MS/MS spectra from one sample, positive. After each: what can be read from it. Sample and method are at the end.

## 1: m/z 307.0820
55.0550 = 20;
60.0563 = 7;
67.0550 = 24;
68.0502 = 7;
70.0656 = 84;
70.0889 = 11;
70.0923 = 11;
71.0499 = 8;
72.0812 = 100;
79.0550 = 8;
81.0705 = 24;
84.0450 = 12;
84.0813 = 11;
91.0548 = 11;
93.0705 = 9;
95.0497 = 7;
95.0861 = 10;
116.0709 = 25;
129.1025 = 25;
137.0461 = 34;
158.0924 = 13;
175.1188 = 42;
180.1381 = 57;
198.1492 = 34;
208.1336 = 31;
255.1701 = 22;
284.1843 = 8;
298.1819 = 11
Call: Ion formula probably C16H11N4O3+. This spectrum alone may not be enough to confirm it. It comes off at 177 s.

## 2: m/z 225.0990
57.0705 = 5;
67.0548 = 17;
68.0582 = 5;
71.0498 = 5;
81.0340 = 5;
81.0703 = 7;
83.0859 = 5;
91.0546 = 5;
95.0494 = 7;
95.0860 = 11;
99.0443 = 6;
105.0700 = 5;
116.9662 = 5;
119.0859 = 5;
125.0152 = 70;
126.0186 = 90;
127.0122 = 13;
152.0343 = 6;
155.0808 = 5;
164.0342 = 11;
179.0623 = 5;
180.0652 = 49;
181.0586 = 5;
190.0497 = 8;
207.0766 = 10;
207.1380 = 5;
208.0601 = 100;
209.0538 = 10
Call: Low-mass fragments fit 119.0859 C9H11+, 95.0860 C7H11+, 83.0859 C6H11+, 81.0703 C6H9+, 67.0548 C5H7+. No formula scored well. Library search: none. It comes off at 178 s.

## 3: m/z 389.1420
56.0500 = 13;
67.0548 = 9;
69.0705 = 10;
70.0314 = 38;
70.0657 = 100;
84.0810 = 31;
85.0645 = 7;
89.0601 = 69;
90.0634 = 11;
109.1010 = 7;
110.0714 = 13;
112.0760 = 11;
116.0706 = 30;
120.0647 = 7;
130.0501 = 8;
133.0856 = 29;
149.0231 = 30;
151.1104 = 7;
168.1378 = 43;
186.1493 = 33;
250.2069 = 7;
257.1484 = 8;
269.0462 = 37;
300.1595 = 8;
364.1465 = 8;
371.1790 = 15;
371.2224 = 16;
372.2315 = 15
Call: Low-mass fragments fit 116.0706 C5H10NO2+, 89.0601 C4H9O2+, 84.0810 C5H10N+, 70.0657 C4H8N+, 56.0500 C3H6N+. Commonly read as 89.0601 (polyethylene glycol unit), 84.0810 (lysine or pipecolate immonium), 70.0657 (proline immonium), though other structures fit. No formula scored well. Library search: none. It comes off at 180 s.

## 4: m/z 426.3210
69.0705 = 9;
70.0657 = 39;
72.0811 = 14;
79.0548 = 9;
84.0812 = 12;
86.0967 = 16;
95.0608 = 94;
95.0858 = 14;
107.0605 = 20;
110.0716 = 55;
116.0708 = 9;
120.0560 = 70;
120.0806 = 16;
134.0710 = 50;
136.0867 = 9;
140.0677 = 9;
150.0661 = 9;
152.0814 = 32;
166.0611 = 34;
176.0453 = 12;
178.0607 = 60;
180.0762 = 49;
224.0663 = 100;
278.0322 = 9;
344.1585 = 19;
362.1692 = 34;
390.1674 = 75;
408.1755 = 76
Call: Low-mass fragments fit 95.0858 C7H11+, 95.0608 C5H7N2+, 86.0967 C5H12N+, 72.0811 C4H10N+, 70.0657 C4H8N+. Commonly read as 86.0967 (leucine or isoleucine immonium), 70.0657 (proline immonium), though other structures fit. No formula scored well. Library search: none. It comes off at 184 s.

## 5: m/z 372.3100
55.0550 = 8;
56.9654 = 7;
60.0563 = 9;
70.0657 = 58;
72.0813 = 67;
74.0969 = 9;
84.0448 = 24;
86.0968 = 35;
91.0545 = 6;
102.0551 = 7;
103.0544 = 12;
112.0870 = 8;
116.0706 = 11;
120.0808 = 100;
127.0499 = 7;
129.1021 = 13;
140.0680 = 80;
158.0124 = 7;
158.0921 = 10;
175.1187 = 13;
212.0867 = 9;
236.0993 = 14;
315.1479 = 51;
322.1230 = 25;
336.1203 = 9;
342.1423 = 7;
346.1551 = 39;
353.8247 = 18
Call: Ion formula probably C21H42NO4+. A better scan would help confirm this. (p = 0.72). It comes off at 189 s.

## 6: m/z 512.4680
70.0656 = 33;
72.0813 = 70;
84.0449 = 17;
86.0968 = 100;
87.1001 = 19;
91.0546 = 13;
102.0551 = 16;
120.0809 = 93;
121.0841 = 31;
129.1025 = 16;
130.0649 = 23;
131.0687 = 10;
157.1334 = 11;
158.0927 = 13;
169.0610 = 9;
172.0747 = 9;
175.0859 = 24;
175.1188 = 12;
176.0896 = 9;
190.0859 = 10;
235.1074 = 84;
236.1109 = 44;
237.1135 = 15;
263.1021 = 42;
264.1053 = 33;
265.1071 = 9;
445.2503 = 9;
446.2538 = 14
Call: Low-mass fragments fit 120.0809 C8H10N+, 86.0968 C5H12N+, 84.0449 C4H6NO+, 72.0813 C4H10N+, 70.0656 C4H8N+. Commonly read as 120.0809 (phenylalanine immonium), 86.0968 (leucine or isoleucine immonium), 84.0449 (glutamate or glutamine fragment), though other structures fit. No formula scored well. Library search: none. It comes off at 191 s.

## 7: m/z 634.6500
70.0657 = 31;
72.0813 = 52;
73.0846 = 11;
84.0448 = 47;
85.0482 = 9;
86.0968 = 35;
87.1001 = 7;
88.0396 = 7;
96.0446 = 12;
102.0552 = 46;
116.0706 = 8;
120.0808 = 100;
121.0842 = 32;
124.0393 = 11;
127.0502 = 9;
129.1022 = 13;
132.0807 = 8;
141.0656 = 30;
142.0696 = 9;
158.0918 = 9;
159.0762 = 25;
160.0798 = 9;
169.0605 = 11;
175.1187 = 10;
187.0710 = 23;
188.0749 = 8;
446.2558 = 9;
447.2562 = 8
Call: Low-mass fragments fit 102.0552 C4H8NO2+, 86.0968 C5H12N+, 84.0448 C4H6NO+, 72.0813 C4H10N+, 70.0657 C4H8N+. Commonly read as 86.0968 (leucine or isoleucine immonium), 84.0448 (glutamate or glutamine fragment), 70.0657 (proline immonium), though other structures fit. Tentative formulas, best first: C42H84NO2+ 0.43. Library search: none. It comes off at 193 s.

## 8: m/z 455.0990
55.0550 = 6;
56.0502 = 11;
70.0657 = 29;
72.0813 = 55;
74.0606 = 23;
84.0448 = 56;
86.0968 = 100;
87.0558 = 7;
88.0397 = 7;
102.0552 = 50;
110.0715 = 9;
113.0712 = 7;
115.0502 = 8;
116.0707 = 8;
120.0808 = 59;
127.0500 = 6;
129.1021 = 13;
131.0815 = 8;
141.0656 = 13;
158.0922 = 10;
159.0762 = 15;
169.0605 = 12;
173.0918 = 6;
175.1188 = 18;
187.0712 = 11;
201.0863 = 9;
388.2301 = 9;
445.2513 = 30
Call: Low-mass fragments fit 102.0552 C4H8NO2+, 86.0968 C5H12N+, 84.0448 C4H6NO+, 72.0813 C4H10N+, 70.0657 C4H8N+. Commonly read as 86.0968 (leucine or isoleucine immonium), 84.0448 (glutamate or glutamine fragment), 70.0657 (proline immonium), though other structures fit. No formula scored well. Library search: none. It comes off at 194 s.

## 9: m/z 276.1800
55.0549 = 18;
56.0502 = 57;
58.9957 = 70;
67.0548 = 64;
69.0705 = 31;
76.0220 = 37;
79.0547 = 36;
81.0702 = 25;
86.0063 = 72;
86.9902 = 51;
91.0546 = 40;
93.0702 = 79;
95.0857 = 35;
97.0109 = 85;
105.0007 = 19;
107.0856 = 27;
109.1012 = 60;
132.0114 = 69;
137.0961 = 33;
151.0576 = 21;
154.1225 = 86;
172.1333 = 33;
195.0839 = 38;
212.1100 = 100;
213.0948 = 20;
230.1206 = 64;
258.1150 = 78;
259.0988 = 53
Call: Composition C13H26NO5+; not identified further. A better scan would help confirm this. It comes off at 200 s.

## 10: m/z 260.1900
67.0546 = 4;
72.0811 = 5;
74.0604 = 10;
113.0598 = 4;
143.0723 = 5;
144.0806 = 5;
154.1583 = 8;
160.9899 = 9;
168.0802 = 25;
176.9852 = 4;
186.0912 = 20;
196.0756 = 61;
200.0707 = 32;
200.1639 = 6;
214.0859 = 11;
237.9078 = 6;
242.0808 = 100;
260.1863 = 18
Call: Low-mass fragments fit 154.1583 C10H20N+. No formula scored well. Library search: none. It comes off at 200 s.

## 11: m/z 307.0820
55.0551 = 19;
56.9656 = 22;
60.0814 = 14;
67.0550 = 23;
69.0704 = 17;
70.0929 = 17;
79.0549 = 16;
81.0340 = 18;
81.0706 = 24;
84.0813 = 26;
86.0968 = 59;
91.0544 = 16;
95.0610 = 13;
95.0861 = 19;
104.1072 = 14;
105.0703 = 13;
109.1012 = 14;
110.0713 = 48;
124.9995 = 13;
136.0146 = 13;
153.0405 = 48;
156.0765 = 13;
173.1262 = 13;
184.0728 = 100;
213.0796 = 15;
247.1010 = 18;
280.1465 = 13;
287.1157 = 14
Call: Low-mass fragments fit 95.0861 C7H11+, 86.0968 C5H12N+, 84.0813 C5H10N+, 81.0706 C6H9+, 67.0550 C5H7+. Commonly read as 84.0813 (lysine or pipecolate immonium), though other structures fit. No formula scored well. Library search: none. It comes off at 200 s.

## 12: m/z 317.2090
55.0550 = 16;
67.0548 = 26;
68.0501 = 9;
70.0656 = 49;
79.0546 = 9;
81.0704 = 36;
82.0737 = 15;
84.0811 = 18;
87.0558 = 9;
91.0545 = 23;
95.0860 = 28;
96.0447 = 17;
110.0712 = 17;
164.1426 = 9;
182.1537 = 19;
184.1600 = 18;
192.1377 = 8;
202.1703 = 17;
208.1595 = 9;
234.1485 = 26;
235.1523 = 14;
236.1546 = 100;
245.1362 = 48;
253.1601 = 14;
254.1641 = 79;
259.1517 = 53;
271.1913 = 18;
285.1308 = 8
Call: Ion formula probably C15H29N2O5+. This ion alone may not settle the call. (p = 0.51). It comes off at 202 s.

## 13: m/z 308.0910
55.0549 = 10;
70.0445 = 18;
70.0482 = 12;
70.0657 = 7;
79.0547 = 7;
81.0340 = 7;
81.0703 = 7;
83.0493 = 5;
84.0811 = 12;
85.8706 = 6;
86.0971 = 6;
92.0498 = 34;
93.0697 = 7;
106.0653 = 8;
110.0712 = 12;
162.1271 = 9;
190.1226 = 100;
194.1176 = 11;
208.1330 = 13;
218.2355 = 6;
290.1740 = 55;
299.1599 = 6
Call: Ion formula probably C17H11N5Na+. A better scan would help confirm this. It comes off at 207 s.

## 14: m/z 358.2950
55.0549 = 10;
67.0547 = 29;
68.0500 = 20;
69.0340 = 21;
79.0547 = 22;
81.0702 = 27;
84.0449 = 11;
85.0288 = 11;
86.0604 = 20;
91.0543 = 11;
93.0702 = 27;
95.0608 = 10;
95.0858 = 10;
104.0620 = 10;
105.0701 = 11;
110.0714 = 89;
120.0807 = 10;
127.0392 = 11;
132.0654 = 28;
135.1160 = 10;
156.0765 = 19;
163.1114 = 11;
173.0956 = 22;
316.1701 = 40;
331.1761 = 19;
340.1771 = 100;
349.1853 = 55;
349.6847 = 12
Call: Ion formula probably C20H40NO4+. A better scan would help confirm this. It comes off at 210 s.

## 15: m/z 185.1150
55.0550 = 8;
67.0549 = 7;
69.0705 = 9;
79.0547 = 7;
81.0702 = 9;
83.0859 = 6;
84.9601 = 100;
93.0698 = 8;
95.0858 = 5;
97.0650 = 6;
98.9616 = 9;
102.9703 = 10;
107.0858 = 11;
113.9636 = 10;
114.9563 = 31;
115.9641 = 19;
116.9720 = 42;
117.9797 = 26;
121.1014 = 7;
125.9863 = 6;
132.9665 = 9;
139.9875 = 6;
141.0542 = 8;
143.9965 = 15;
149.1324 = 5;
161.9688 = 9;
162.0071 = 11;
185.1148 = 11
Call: Reads as inorganic or metal-containing ion. A better scan would help confirm this. (p = 0.78). It comes off at 210 s.

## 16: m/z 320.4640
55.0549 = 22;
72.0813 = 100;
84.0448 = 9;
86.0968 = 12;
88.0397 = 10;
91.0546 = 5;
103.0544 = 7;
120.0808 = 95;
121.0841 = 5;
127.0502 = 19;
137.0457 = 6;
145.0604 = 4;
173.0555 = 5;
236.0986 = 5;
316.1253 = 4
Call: Low-mass fragments fit 88.0397 C3H6NO2+, 86.0968 C5H12N+, 84.0448 C4H6NO+, 72.0813 C4H10N+, 55.0549 C4H7+. No formula scored well. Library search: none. It comes off at 212 s.

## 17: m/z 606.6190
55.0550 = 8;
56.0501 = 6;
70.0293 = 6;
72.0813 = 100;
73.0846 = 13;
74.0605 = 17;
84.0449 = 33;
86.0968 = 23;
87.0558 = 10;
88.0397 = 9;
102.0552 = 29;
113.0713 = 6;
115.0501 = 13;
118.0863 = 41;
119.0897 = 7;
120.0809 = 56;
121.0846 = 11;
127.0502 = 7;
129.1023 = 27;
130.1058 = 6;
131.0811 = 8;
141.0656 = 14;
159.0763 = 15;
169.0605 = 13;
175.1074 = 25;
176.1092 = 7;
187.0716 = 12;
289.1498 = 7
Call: Tentative formulas, best first: C40H80NO2+ 0.52. If C40H80NO2+: assigned ions: 120.0809 C8H10N+, 118.0863 C5H12NO2+, 102.0552 C4H8NO2+, 86.0968 C5H12N+, 84.0449 C4H6NO+, 72.0813 C4H10N+. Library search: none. It comes off at 214 s.

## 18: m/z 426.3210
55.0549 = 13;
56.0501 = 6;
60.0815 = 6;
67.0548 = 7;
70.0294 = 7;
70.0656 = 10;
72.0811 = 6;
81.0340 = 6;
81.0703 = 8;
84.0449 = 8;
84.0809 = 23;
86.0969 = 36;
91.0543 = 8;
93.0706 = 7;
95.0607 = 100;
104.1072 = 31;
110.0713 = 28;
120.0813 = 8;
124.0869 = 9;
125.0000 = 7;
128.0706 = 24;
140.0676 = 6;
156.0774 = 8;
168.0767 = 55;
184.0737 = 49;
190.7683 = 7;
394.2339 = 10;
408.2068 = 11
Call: Low-mass fragments fit 104.1072 C5H14NO+, 95.0607 C5H7N2+, 86.0969 C5H12N+, 84.0809 C5H10N+, 55.0549 C4H7+. Commonly read as 104.1072 (choline), 84.0809 (lysine or pipecolate immonium), though other structures fit. No formula scored well. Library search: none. It comes off at 215 s.

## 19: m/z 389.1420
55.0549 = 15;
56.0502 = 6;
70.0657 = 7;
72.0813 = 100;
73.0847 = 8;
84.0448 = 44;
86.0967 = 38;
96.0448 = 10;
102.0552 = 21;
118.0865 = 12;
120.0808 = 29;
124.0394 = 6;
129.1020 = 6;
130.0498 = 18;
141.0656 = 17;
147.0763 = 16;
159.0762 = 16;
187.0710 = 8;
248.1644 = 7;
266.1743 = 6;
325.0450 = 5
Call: Low-mass fragments fit 120.0808 C8H10N+, 102.0552 C4H8NO2+, 86.0967 C5H12N+, 84.0448 C4H6NO+, 72.0813 C4H10N+. Commonly read as 120.0808 (phenylalanine immonium), 86.0967 (leucine or isoleucine immonium), 84.0448 (glutamate or glutamine fragment), though other structures fit. No formula scored well. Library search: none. It comes off at 215 s.

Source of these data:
Species: Papio
Instrument: Q Exactive
Preparation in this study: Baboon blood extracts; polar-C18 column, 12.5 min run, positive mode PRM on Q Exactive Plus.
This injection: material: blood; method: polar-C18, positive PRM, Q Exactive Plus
Dataset: Massive UTEP BB Pos PRM 04192019
Accession: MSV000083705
